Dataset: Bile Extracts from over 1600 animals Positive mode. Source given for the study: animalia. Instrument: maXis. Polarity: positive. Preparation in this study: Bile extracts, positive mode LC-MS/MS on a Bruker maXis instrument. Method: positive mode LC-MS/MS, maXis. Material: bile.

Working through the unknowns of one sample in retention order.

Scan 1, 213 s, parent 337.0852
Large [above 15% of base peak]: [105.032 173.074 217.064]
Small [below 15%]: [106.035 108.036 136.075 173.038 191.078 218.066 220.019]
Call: Ranked ion formulas (unconfirmed): C15H17N2O5S+, score 0.46. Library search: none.

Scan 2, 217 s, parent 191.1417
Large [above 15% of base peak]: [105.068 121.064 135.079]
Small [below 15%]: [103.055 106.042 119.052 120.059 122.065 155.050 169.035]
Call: Tentative composition C13H19O+. (p = 0.62).
Peak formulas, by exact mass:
135.079 C9H11O+ (loss of C4H8)
121.064 C8H9O+ (loss of C5H10)
105.068 C8H9+ (loss of C5H10O)
103.055 C8H7+ (loss of C5H12O)

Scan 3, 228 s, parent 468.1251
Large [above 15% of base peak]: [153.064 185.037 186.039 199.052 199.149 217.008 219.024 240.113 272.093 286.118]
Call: Ranked ion formulas (unconfirmed): C19H22N3O11+, score 0.18; C20H26N3O6S2+, score 0.09. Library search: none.

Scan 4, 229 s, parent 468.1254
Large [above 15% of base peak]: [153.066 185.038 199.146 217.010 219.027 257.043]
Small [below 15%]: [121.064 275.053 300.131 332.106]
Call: Ranked ion formulas (unconfirmed): C19H22N3O11+, score 0.15; C20H26N3O6S2+, score 0.09. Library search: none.

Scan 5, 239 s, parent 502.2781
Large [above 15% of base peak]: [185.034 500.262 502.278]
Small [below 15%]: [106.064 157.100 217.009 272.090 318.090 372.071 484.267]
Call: Tentative composition C25H44NO7S+. This scan alone may not settle the call. (p = 0.57).
Ranked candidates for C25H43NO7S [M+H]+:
13% CC(CC(=O)NCCS(=O)(=O)O)C1CCC2C3C(O)CC4CC(O)CCC4(C)C3CC(O)C12C
5% CC12CCC(O)CC1CC(O)C1C2CC(O)C2(C)C(CCCC(=O)NCCS(=O)(=O)O)CCC12
82% none of these
Peak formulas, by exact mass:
502.278 C25H44NO7S+ (precursor)
484.267 C25H42NO6S+ (loss of H2O)
272.090 C15H14NO4+
157.100 C12H13+
106.064 C7H8N+

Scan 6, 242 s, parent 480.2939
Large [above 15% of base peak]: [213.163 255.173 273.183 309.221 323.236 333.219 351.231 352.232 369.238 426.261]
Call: Likely formula C26H41NO7 ([M+H]+, ion C26H42NO7+). Likely class: Steroids and steroid derivatives. This scan alone may not settle the call. (p = 0.81).
Peak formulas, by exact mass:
426.261 C26H36NO4+ (loss of 3 H2O)
351.231 C24H31O2+
333.219 C24H29O+
323.236 C23H31O+
273.183 C18H25O2+
255.173 C18H23O+
213.163 C16H21+

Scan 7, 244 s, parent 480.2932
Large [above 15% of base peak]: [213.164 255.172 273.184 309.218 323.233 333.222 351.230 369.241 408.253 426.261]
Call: Likely formula C26H41NO7 ([M+H]+, ion C26H42NO7+). Likely class: Steroids and steroid derivatives. This scan alone may not settle the call. (p = 0.81).
Peak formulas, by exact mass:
426.261 C26H36NO4+ (loss of 3 H2O)
408.253 C26H34NO3+ (loss of H8O4)
369.241 C24H33O3+
351.230 C24H31O2+
333.222 C24H29O+
323.233 C23H31O+
273.184 C18H25O2+
255.172 C18H23O+
213.164 C16H21+

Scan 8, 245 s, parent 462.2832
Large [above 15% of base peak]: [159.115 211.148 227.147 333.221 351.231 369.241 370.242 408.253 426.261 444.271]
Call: The ion is C26H40NO6+. This scan alone may not settle the call. (p = 0.92).
Peak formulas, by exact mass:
444.271 C26H38NO5+ (loss of H2O)
426.261 C26H36NO4+ (loss of 2 H2O)
408.253 C26H34NO3+ (loss of 3 H2O)
369.241 C24H33O3+ (loss of C2H7NO3)
351.231 C24H31O2+
333.221 C24H29O+
211.148 C16H19+
159.115 C12H15+
